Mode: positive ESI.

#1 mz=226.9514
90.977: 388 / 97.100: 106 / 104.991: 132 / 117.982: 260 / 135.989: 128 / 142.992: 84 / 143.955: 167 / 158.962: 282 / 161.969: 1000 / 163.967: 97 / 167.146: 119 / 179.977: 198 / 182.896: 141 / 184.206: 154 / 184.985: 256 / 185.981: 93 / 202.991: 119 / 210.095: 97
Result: Reads as inorganic or metal-containing ion. Retention time: 758 s.

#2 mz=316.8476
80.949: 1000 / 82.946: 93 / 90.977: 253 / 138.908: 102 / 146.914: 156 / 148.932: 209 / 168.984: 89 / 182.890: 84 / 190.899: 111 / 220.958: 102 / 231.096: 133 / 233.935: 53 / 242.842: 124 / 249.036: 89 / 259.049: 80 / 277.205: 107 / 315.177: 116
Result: Reads as inorganic or metal-containing ion. A better scan would help confirm this. Retention time: 823 s.

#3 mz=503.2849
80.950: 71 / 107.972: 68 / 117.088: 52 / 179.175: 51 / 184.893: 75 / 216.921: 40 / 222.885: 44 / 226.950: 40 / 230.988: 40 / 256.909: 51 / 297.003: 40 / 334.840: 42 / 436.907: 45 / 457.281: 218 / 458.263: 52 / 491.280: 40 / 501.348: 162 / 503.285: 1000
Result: Neutral losses: CH3NO to 458.263, CH2O2 to 457.281. No formula scored well. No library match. Retention time: 844 s.

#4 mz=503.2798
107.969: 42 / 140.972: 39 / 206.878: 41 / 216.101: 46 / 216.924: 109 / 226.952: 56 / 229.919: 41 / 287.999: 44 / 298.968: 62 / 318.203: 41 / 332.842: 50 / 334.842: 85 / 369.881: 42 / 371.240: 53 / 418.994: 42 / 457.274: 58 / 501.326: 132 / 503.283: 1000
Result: Neutral losses: CH2O2 to 457.274, C5H8O4 to 371.240. No formula scored well. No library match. Retention time: 846 s.

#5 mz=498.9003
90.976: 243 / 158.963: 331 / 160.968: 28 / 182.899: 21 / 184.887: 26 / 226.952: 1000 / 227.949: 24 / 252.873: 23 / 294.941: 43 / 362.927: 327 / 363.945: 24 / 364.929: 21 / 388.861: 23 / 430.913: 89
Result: Reads as inorganic or metal-containing ion. Retention time: 878 s.

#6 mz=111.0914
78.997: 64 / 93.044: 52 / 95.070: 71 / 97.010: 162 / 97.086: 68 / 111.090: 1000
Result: Tentative composition C6H11N2+. Retention time: 878 s.

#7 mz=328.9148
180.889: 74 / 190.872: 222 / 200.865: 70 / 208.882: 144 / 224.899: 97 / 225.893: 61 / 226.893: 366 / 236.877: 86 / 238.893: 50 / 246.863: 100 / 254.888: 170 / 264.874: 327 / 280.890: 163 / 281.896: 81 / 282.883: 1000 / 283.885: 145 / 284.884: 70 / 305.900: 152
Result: Reads as inorganic or metal-containing ion. Retention time: 896 s.

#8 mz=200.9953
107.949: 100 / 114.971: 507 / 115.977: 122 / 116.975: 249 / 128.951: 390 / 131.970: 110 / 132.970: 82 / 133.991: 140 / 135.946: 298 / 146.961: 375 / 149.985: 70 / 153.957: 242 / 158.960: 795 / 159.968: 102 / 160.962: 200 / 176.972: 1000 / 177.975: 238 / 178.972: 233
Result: Reads as inorganic or metal-containing ion. Retention time: 896 s.

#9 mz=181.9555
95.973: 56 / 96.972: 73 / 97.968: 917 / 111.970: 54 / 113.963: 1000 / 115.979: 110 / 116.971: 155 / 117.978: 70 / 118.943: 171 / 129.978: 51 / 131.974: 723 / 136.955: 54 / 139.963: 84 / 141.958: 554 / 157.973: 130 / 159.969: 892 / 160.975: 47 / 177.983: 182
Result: Reads as inorganic or metal-containing ion. Retention time: 900 s.

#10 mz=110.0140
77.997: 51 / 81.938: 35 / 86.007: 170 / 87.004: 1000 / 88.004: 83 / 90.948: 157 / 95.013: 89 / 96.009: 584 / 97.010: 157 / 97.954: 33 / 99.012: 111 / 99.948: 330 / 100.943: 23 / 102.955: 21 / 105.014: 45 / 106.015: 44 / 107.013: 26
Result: No formula scored well. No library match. Retention time: 900 s.

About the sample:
Organism: Mus musculus
MS platform: Bruker impact HD (Q-TOF)
Sample metadata: time: embryonic day 17.5
Data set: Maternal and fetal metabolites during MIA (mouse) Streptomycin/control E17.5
